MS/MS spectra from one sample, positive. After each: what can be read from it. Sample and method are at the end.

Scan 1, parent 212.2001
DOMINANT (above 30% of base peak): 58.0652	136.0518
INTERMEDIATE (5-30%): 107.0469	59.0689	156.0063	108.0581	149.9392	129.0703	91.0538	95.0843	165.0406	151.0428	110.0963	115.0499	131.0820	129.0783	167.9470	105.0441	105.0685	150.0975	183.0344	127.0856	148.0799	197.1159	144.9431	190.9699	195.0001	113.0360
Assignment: Best ion formula, uncertain: C13H26NO+. Some main peaks are unassigned, so the spectrum may be mixed. Retention 424 s.

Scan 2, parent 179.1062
DOMINANT (above 30% of base peak): 179.1067 [C11H15O2+ precursor]	91.0535 [C7H7+ (C4H8O2 lost)]	107.0494 [C7H7O+ (C4H8O lost)]
INTERMEDIATE (5-30%): 108.0575 [C7H8O+•]	136.0490	137.0596 [C8H9O2+ (C3H6 lost)]	121.0657 [C8H9O+ (C3H6O lost)]	135.0419	123.0430	103.0268	116.9678	152.0261	121.0277 [C7H5O2+ (C4H10 lost)]	79.0535 [C6H7+ (C5H8O2 lost)]	53.0394 [C4H5+ (C7H10O2 lost)]	92.0615 [C7H8+•]	109.0629	74.9757	60.0427	72.9383	55.0533 [C4H7+ (C7H8O2 lost)]	152.9909
MINOR (below 5%): 138.0416	132.9571	131.9548	116.0084	120.0491	105.0679
Assignment: Likely formula C11H14O2 ([M+H]+, ion C11H15O2+). Retention 450 s.

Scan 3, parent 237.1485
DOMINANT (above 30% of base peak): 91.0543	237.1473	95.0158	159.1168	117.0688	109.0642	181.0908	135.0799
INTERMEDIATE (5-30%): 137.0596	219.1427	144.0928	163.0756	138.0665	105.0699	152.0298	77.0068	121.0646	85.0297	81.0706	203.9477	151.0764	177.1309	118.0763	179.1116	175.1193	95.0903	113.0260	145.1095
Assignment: Likely formula C14H20O3 ([M+H]+, ion C14H21O3+). Retention 454 s.

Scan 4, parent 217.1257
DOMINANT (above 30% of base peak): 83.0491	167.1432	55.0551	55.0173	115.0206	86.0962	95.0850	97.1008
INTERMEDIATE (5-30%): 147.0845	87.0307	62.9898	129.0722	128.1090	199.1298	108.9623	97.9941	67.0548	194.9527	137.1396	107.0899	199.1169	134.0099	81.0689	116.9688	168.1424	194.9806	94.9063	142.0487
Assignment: Precursor loses H2O to 199.1169. Low-mass fragments fit 97.1008 C7H13+, 95.0850 C7H11+, 67.0548 C5H7+, 55.0551 C4H7+, 55.0173 C3H3O+. Retention 454 s.

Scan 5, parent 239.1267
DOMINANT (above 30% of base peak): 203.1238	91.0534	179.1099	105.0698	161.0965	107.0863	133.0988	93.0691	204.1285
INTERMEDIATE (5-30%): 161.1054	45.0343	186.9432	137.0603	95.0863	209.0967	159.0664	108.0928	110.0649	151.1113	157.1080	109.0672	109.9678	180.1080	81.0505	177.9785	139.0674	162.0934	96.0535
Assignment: Likely formula C13H18O4 ([M+H]+, ion C13H19O4+). Some main peaks are unassigned, so the spectrum may be mixed. Retention 470 s.

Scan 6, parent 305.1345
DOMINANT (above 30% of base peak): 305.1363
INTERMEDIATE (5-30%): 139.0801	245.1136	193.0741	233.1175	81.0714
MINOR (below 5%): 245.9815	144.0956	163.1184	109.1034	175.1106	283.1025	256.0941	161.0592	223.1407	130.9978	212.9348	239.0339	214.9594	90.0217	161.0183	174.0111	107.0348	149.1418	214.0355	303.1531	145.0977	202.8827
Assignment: The ion is C15H22NaO5+. This scan alone may not settle the call. Retention 484 s.

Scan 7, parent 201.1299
DOMINANT (above 30% of base peak): 95.0854 [C7H11+ (C4H10OS lost)]	81.0694 [C6H9+ (C5H12OS lost)]	109.1012 [C8H13+ (C3H8OS lost)]	201.1301 [C11H21OS+ precursor]
INTERMEDIATE (5-30%): 93.0705 [C7H9+ (C4H12OS lost)]	151.1484 [C11H19+ (H2OS lost)]	99.0263 [C5H7S+ (C6H14O lost)]	183.1194 [C11H19S+ (H2O lost)]	67.0543 [C5H7+ (C6H14OS lost)]	79.0545 [C6H7+ (C5H14OS lost)]	146.9594	77.0048 [C2H5OS+ (C9H16 lost)]	108.9599	138.9902	125.9596	149.1301	152.1533	153.9569	69.0704 [C5H9+ (C6H12OS lost)]	149.9836	72.9363	96.0897	126.9673	55.0525	89.0058 [C3H5OS+ (C8H16 lost)]	146.0282	83.0849 [C6H11+ (C5H10OS lost)]	127.0578 [C7H11S+ (C4H10O lost)]
Assignment: Best ion formula, uncertain: C11H21OS+. This scan alone may not settle the call. Retention 497 s.

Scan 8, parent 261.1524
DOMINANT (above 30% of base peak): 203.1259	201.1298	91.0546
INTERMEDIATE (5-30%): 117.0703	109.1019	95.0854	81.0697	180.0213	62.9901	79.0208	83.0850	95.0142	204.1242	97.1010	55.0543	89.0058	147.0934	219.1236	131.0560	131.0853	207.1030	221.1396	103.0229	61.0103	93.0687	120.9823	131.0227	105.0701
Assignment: Low-mass fragments fit 109.1019 C8H13+, 97.1010 C7H13+, 95.0854 C7H11+, 83.0850 C6H11+, 81.0697 C6H9+, 55.0543 C4H7+. Retention 501 s.

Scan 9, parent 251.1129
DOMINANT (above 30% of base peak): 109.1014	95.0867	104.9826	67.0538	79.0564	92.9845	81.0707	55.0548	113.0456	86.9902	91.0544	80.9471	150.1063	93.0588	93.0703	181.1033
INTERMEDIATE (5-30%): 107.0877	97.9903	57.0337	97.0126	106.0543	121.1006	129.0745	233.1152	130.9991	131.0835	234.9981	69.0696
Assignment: Low-mass fragments fit 121.1006 C9H13+, 81.0707 C6H9+, 69.0696 C5H9+, 67.0538 C5H7+, 57.0337 C3H5O+, 55.0548 C4H7+. Retention 504 s.

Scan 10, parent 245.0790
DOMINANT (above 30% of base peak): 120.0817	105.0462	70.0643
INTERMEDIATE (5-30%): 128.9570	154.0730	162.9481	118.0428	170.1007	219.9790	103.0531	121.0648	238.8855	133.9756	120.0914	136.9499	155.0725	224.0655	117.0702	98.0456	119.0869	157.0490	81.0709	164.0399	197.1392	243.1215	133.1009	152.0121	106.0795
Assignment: Low-mass fragments fit 133.1009 C10H13+, 117.0702 C9H9+, 81.0709 C6H9+, 70.0643 C4H8N+. Commonly read as 70.0643 (proline immonium), though other structures fit. Tentative formulas, best first: C9H14ClN4O2+ (49% of fragment height). Retention 513 s.

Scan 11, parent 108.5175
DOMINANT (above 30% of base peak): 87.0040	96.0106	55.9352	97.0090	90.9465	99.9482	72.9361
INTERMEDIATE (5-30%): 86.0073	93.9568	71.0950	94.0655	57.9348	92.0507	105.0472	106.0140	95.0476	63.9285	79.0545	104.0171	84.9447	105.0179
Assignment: Not annotated. Retention 516 s.

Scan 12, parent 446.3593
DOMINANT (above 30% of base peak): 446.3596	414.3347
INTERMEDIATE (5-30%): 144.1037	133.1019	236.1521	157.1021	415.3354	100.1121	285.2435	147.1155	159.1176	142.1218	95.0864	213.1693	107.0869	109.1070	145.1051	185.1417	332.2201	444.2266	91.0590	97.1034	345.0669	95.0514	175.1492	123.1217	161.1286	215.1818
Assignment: Precursor loses CH4O to 414.3347. Low-mass fragments fit 159.1176 C12H15+, 157.1021 C12H13+, 133.1019 C10H13+, 100.1121 C6H14N+, 95.0864 C7H11+. Retention 526 s.

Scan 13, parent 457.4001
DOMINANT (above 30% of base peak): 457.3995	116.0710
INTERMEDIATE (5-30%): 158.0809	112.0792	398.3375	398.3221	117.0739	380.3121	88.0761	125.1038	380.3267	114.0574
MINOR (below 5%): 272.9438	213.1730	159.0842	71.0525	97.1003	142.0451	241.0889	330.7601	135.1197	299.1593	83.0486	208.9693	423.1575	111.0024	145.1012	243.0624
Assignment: Low-mass fragments fit 116.0710 C5H10NO2+, 88.0761 C4H10NO+. Tentative formulas, best first: C26H53N2O4+ (45% of fragment height). Retention 534 s.

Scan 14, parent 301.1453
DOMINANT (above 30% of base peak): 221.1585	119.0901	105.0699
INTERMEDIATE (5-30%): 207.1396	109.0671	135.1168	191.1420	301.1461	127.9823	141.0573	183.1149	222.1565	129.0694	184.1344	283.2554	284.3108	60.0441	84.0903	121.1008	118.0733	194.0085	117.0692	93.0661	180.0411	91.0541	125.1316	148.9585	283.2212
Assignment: Low-mass fragments fit 135.1168 C10H15+, 129.0694 C10H9+, 121.1008 C9H13+, 117.0692 C9H9+, 105.0699 C8H9+, 91.0541 C7H7+, 60.0441 C2H6NO+. Retention 534 s.

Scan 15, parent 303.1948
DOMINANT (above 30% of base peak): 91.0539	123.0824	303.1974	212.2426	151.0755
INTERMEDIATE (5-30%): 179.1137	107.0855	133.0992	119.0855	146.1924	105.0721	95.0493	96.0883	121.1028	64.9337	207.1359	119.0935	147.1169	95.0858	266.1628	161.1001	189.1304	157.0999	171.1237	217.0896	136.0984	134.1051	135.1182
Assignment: [M+H]+ of C19H26O3; best candidate, uncertain: Allethrin, C=CCC1=C(C)C(OC(=O)C2C(C=C(C)C)C2(C)C)CC1=O. Retention 537 s.

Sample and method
Organism or sample type: Dictyotales
Acquired on: UHPLC-ESI-MS qTof
Preparation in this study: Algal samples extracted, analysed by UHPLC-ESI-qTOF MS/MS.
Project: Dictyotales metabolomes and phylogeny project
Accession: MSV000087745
